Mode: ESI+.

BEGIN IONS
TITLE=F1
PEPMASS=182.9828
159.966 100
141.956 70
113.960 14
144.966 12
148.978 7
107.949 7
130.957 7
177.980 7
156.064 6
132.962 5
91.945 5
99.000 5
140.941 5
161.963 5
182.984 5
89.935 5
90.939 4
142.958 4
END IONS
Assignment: Likely inorganic or metal-containing ion. Estimated probability 0.80. RT = 0.2 min

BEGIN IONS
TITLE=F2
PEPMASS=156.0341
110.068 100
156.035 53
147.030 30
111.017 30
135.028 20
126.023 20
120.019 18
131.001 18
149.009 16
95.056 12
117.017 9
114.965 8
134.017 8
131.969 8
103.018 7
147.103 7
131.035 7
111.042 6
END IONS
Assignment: Precursor loses CH2O to 126.023. RT = 0.2 min

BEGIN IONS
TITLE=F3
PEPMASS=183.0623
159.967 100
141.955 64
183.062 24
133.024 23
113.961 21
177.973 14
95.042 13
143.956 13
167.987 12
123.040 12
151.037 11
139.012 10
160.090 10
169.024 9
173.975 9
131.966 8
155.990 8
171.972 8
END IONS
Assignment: Likely inorganic or metal-containing ion. This scan alone may not settle the call. Estimated probability 0.78. RT = 0.4 min

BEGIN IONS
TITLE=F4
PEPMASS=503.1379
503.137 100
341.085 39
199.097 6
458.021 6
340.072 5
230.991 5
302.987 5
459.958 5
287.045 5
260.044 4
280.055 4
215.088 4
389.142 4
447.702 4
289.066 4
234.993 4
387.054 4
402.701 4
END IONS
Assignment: Precursor loses C6H10O5 to 341.085. RT = 0.5 min

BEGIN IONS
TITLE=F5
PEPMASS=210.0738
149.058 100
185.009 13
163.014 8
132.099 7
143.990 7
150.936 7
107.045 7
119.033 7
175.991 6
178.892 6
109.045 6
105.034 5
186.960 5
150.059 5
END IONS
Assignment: Candidate ion formulas, none certain: C10H12NO4+, score 0.20. RT = 0.7 min

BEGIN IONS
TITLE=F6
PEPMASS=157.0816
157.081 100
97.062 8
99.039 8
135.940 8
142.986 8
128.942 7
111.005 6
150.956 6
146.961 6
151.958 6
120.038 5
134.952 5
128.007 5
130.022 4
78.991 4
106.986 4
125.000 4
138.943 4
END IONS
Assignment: Ion formula probably C6H14NaO3+. The call may need more than this one scan. RT = 0.9 min

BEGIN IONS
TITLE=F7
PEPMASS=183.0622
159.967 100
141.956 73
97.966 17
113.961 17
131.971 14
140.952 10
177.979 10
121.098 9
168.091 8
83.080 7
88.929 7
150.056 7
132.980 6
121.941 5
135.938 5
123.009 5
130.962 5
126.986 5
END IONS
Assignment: Likely inorganic or metal-containing ion. Estimated probability 0.80. RT = 1.2 min

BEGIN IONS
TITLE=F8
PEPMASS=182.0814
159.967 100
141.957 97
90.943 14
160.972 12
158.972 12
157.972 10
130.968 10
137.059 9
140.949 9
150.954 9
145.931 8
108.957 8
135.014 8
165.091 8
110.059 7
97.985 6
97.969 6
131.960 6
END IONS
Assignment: Ion formula probably C9H12NO3+. The call may need more than this one scan. Some main peaks are unassigned, so the spectrum may be mixed. RT = 1.4 min

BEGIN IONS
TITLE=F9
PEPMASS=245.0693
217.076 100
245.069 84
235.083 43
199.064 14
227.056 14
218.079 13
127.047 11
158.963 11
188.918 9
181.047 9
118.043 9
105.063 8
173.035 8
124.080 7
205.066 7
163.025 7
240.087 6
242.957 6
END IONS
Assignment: Precursor loses H2O to 227.056, CH2O2 to 199.064. RT = 1.5 min

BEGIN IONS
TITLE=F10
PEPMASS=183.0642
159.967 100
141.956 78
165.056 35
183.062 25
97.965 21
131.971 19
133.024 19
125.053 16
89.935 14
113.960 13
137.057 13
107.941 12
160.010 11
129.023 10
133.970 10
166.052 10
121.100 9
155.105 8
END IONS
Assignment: Ion formula probably C9H11O4+. This scan alone may not settle the call. Some main peaks are unassigned, so the spectrum may be mixed. RT = 2.0 min

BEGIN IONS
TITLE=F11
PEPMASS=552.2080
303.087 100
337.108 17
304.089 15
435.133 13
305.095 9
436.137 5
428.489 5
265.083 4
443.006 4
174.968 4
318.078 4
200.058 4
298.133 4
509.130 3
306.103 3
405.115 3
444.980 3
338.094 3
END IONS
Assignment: Ion formula probably C26H34NO12+. This scan alone may not settle the call. Estimated probability 0.80. RT = 2.2 min.
Fragment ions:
  265.083 C17H13O3+
  303.087 C16H15O6+

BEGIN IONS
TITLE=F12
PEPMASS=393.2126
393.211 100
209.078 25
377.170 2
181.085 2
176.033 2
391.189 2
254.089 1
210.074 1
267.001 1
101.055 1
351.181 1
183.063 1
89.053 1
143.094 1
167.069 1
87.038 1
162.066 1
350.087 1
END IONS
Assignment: Ion formula probably C16H34NaO9+. Another ion of the same compound would help confirm this. Estimated probability 0.89. RT = 2.4 min.
Fragment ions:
  167.069 C9H11O3+
  181.085 C10H13O3+
  393.211 C16H34NaO9+ (precursor)

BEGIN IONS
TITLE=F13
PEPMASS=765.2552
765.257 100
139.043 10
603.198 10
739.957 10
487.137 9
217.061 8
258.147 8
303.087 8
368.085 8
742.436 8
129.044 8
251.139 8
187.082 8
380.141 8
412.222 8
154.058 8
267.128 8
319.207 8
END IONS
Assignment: Ion formula probably C34H46NaO18+. This scan alone may not settle the call. Estimated probability 0.70. RT = 2.5 min.
Fragment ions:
  217.061 C14H10NaO+
  251.139 C16H20NaO+
  303.087 C16H15O6+
  487.137 C19H28NaO13+
  603.198 C28H36NaO13+
  765.257 C34H46NaO18+ (precursor)

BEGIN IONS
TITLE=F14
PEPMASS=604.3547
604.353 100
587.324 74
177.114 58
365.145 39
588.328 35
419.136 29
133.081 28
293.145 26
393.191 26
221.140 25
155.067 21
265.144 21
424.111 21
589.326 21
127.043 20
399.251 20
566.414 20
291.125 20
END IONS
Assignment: Composition C26H54NO14+; not identified further. This scan alone may not settle the call. Estimated probability 0.94. RT = 2.6 min.
Fragment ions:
  265.144 C15H21O4+
  419.136 C14H27O14+
  587.324 C26H51O14+ loss of NH3
  604.353 C26H54NO14+ (precursor)

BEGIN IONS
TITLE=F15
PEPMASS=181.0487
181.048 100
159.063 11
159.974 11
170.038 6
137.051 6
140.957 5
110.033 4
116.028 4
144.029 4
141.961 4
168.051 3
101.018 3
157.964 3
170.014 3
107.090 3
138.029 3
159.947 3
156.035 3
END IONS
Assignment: Ion formula probably C9H9O4+. This scan alone may not settle the call. RT = 2.7 min

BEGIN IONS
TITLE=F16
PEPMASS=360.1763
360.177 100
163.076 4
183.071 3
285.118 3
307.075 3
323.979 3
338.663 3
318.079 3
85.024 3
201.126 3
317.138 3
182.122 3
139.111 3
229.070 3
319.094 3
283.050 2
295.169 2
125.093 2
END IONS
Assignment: Ion formula probably C20H26NO5+. The call may need more than this one scan. RT = 2.7 min

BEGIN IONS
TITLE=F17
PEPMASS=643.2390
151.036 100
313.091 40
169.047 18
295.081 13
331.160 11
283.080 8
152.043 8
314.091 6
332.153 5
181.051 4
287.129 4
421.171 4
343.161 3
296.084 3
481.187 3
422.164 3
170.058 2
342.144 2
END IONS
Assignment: Ion formula probably C33H39O13+. Some main peaks are unassigned, so the spectrum may be mixed. RT = 3.0 min

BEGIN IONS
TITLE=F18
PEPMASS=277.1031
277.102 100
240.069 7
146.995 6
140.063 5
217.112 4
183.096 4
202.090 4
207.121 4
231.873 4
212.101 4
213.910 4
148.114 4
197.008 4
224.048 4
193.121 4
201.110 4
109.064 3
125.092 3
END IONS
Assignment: Composition C13H18NaO5+; not identified further. Another ion of the same compound would help confirm this. RT = 3.0 min

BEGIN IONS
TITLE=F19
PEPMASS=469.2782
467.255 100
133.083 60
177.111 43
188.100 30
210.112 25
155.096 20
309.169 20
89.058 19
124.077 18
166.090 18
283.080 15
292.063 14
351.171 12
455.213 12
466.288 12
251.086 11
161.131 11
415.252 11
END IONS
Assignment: Fragments with one fitting formula: 89.058 C4H9O2+. Possible markers: 89.058 (polyethylene glycol unit). RT = 3.1 min

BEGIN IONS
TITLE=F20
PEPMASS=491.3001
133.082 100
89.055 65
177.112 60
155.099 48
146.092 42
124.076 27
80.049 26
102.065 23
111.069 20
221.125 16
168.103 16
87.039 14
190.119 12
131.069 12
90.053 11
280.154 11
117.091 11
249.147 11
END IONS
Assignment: Fragments with one fitting formula: 90.053 C3H8NO2+, 80.049 C5H6N+. RT = 3.1 min

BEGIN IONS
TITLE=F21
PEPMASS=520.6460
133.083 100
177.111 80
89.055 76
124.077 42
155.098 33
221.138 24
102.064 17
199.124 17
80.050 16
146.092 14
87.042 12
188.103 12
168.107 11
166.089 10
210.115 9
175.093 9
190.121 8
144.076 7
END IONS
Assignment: Fragments with one fitting formula: 87.042 C4H7O2+, 80.050 C5H6N+. RT = 3.1 min

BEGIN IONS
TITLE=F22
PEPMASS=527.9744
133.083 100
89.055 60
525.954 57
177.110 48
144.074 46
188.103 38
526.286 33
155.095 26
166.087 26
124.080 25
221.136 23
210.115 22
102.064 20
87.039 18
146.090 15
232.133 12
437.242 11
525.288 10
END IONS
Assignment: Fragments with one fitting formula: 146.090 C5H12N3O2+. RT = 3.1 min

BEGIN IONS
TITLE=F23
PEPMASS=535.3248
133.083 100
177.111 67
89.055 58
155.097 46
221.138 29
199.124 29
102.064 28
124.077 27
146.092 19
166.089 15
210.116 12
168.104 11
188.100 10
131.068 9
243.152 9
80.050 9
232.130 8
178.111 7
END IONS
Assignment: Fragments with one fitting formula: 102.064 C3H8N3O+, 80.050 C5H6N+. RT = 3.1 min

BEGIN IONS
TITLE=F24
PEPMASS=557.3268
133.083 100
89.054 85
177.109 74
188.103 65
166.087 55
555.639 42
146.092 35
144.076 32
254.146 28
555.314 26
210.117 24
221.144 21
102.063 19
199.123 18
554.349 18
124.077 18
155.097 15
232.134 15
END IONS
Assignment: Composition C28H49N2O7S+; not identified further. Another ion of the same compound would help confirm this. Estimated probability 0.90. RT = 3.1 min.
Fragment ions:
  166.087 C9H12NO2+
  199.123 C13H15N2+
  210.117 C8H20NO3S+

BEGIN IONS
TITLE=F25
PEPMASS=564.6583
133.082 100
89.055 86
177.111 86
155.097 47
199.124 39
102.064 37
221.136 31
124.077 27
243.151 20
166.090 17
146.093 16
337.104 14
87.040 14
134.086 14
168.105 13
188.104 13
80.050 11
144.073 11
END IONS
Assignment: Fragments with one fitting formula: 102.064 C3H8N3O+, 80.050 C5H6N+. RT = 3.1 min

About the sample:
Species: Homo sapiens
Instrument: maXis
Study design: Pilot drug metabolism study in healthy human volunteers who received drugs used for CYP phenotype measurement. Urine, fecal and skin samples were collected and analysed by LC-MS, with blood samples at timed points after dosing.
Sample metadata: material: skin; clinical group: healthy
Project: DrugMetabolism
Keywords: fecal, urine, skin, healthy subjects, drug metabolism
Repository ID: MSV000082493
